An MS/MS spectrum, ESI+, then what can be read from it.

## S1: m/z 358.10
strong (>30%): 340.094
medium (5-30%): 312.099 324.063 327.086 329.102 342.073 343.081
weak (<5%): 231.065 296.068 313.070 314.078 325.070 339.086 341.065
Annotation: Not annotated.

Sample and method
MS platform: LTQ Orbitrap
Run type: standard
Material: polyphenol standard compound
Extract: 75% methanol with 0.1% formic acid
Study: MSn study of polyphenol standards
